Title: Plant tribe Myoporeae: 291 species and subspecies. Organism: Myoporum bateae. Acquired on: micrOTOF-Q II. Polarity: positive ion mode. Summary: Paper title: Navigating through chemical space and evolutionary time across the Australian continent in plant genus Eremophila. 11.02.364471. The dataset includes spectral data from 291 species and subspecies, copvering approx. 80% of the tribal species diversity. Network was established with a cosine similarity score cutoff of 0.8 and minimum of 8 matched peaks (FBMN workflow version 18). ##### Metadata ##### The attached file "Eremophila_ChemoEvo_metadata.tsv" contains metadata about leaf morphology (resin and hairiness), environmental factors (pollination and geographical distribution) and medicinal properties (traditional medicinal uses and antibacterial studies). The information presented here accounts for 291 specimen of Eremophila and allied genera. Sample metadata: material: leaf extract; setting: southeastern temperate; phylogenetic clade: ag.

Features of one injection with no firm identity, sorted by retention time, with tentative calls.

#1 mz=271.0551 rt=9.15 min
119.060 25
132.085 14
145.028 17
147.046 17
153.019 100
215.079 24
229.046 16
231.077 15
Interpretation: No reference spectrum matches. Candidate ion formulas, none certain: C10H11N2O7+, score 0.50. If right, neutral C10H10N2O7, [M+H]+. Assuming C10H11N2O7+: peaks explained: 229.046 C8H9N2O6+, 153.019 C7H5O4+, 147.046 C9H7O2+, 145.028 C9H5O2+, 119.060 C7H7N2+. Losses from the precursor: C2H2O to 229.046.

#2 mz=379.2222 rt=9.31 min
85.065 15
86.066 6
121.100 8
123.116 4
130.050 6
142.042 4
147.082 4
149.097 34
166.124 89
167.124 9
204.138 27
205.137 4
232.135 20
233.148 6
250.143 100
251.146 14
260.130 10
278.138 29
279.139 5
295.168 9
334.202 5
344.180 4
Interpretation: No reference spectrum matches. Candidate ion formulas, none certain: C20H31N2O5+, score 0.20.

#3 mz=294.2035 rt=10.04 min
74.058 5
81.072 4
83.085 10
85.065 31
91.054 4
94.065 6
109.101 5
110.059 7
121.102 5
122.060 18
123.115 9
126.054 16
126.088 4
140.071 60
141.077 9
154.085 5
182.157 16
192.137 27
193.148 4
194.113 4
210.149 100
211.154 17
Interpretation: Likely formula C17H27NO3 ([M+H]+, ion C17H28NO3+).
Assigned peaks: 83.085: C6H11+; 85.065: C5H9O+; 91.054: C7H7+; 94.065: C6H8N+; 109.101: C8H13+; 110.059: C6H8NO+; 121.102: C9H13+; 122.060: C7H8NO+; 123.115: C9H15+; 126.054: C6H8NO2+; 140.071: C7H10NO2+; 182.157: C11H20NO+; 192.137: C12H18NO+; 210.149: C12H20NO2+ (C5H8O lost)

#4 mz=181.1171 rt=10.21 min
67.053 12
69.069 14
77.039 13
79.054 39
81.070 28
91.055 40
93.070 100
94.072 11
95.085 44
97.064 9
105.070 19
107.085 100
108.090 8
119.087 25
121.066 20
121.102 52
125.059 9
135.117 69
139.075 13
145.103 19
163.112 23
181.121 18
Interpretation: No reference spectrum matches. Formula: undetermined. Small ions: 69.069 C5H9+.

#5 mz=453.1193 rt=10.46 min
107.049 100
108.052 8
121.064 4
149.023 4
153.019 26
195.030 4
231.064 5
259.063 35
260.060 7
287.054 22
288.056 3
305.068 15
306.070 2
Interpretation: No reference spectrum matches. Candidate ion formulas, none certain: C22H21N4O5S+, score 0.14.

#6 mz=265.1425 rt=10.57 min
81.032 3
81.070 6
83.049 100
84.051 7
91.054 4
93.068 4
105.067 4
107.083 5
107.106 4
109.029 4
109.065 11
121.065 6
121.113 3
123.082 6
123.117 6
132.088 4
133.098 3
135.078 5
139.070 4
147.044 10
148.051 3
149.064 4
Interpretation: Likely formula C15H20O4 ([M+H]+, ion C15H21O4+).
Assigned peaks: 81.070: C6H9+; 83.049: C5H7O+; 91.054: C7H7+; 109.029: C6H5O2+; 109.065: C7H9O+; 121.065: C8H9O+; 123.082: C8H11O+; 123.117: C9H15+; 147.044: C9H7O2+

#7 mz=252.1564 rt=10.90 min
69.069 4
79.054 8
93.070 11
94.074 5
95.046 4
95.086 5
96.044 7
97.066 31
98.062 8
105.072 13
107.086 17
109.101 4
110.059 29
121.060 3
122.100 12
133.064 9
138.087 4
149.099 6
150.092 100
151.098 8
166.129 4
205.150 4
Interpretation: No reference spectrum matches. Candidate ion formulas, none certain: C14H22NO3+, score 0.31. Small ions: 107.086 C8H11+.

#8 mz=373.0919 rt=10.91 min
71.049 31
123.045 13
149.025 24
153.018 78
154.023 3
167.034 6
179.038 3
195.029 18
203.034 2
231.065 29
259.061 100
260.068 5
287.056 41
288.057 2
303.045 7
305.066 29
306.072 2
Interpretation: Ion formula probably C19H17O8+.
Assigned peaks: 71.049: C4H7O+; 123.045: C7H7O2+; 149.025: C8H5O3+; 153.018: C7H5O4+; 167.034: C8H7O4+; 195.029: C9H7O5+; 231.065: C13H11O4+; 259.061: C14H11O5+; 287.056: C15H11O6+ (C4H6O2 lost); 305.066: C15H13O7+ (C4H4O lost)

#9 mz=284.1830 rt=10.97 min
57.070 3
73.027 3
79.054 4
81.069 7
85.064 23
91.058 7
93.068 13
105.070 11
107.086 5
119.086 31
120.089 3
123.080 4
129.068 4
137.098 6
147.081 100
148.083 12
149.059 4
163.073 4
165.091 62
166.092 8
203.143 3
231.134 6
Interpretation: Likely formula C15H22O4 ([M+NH4]+, ion C15H26NO4+).
Assigned peaks: 79.054: C6H7+; 81.069: C6H9+; 85.064: C5H9O+; 93.068: C7H9+; 105.070: C8H9+; 107.086: C8H11+; 119.086: C9H11+; 137.098: C9H13O+; 147.081: C10H11O+; 165.091: C10H13O2+

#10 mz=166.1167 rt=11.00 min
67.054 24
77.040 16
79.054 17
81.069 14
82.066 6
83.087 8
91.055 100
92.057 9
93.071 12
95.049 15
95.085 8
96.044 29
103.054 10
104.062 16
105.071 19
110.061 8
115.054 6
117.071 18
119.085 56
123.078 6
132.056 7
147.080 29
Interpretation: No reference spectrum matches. Formula: undetermined.

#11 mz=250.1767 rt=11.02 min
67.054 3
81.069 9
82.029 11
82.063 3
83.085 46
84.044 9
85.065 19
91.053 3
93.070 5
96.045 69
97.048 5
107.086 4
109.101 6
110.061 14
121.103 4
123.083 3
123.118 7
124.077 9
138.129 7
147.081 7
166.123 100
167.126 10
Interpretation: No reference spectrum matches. Candidate ion formulas, none certain: C15H24NO2+, score 0.29. Small ions: 138.129 C9H16N+, 123.118 C9H15+, 83.085 C6H11+.

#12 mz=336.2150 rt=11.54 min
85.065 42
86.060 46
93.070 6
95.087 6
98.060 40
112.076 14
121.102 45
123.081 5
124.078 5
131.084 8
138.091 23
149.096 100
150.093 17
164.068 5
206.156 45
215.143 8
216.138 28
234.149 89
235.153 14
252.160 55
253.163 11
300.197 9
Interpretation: Ion formula probably C19H30NO4+.
Assigned peaks: 85.065: C5H9O+; 86.060: C4H8NO+; 93.070: C7H9+; 95.087: C7H11+; 98.060: C5H8NO+; 112.076: C6H10NO+; 121.102: C9H13+; 123.081: C8H11O+; 131.084: C10H11+; 138.091: C8H12NO+; 149.096: C10H13O+; 150.093: C9H12NO+; 206.156: C13H20NO+; 215.143: C15H19O+; 216.138: C14H18NO+; 234.149: C14H20NO2+; 252.160: C14H22NO3+ (C5H8O lost); 300.197: C19H26NO2+ (2 H2O lost)

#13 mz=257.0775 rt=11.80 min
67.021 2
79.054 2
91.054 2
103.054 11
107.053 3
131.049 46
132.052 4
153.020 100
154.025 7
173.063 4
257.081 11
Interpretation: Likely formula C15H12O4 ([M+H]+, ion C15H13O4+).
Assigned peaks: 103.054: C8H7+; 131.049: C9H7O+; 153.020: C7H5O4+; 257.081: precursor
Structure candidates for C15H12O4 [M+H]+, most likely first: O=C1CC(=C2C=CCC=C2)Oc2cc(O)cc(O)c21 (in silico) 0.12; O=C1C=C(O)CC(=O)C1=C(O)C=Cc1ccccc1 (in silico) 0.08; other 0.80

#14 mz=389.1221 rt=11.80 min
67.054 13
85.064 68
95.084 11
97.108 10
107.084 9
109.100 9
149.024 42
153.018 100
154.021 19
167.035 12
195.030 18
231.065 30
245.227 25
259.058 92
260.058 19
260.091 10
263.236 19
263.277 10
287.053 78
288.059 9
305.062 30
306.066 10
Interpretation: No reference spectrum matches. Formula: undetermined.

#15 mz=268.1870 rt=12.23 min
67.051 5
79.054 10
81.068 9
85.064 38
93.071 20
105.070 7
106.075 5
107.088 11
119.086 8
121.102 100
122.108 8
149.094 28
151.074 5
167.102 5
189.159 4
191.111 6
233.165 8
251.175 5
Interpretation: Ion formula probably C15H26NO3+.
Assigned peaks: 79.054: C6H7+; 85.064: C5H9O+; 93.071: C7H9+; 105.070: C8H9+; 119.086: C9H11+; 121.102: C9H13+; 151.074: C9H11O2+

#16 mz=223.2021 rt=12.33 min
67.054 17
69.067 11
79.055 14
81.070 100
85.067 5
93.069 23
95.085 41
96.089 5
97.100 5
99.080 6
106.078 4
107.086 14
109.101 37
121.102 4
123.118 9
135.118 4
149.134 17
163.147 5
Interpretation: Likely formula C15H26O ([M+H]+, ion C15H27O+).
Assigned peaks: 67.054: C5H7+; 79.055: C6H7+; 81.070: C6H9+; 85.067: C5H9O+; 93.069: C7H9+; 95.085: C7H11+; 97.100: C7H13+; 99.080: C6H11O+; 107.086: C8H11+; 109.101: C8H13+; 121.102: C9H13+; 123.118: C9H15+; 135.118: C10H15+ (C5H12O lost); 149.134: C11H17+ (C4H10O lost); 163.147: C12H19+ (C3H8O lost)
Structure candidates for C15H26O [M+H]+, most likely first: nerolidol, C=CC(C)(O)CCC=C(C)CCC=C(C)C 0.11; Bisabolol, CC(C)=CCCC(C)(O)C1CC=C(C)CC1 0.09; other 0.80

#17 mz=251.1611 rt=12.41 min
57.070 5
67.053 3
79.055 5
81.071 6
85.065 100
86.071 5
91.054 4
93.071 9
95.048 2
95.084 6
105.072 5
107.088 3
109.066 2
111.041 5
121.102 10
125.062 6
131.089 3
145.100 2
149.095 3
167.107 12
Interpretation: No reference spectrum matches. Candidate ion formulas, none certain: C15H23O3+, score 0.33. Small ions: 93.071 C7H9+, 81.071 C6H9+, 79.055 C6H7+, 57.070 C4H9+.

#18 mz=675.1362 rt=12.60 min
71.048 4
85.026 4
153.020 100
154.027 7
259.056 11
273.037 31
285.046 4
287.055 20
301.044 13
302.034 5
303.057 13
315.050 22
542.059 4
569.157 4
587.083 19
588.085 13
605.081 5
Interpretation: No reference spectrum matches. Candidate ion formulas, none certain: C21H32N4O19P+, score 0.11.

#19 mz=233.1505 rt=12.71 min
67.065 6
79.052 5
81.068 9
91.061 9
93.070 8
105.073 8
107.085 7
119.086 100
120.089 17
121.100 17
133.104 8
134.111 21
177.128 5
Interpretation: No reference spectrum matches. Candidate ion formulas, none certain: C15H21O2+, score 0.41; C13H22NaO2+, score 0.14.

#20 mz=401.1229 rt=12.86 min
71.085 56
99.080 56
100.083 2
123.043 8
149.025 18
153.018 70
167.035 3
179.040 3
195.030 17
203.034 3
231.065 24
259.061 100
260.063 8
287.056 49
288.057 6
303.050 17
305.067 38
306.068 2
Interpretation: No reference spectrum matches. Candidate ion formulas, none certain: C22H17N4O4+, score 0.09. Small ions: 71.085 C5H11+.

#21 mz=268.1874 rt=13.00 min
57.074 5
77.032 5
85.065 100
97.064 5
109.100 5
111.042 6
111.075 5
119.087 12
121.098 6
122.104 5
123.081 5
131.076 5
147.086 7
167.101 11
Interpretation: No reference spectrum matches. Candidate ion formulas, none certain: C15H26NO3+, score 0.32.

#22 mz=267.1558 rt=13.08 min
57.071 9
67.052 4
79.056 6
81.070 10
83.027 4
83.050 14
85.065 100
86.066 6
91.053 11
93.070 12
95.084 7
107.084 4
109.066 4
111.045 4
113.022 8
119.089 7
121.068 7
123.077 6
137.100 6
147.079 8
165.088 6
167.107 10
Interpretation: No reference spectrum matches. Candidate ion formulas, none certain: C15H23O4+, score 0.21. Small ions: 79.056 C6H7+, 57.071 C4H9+.
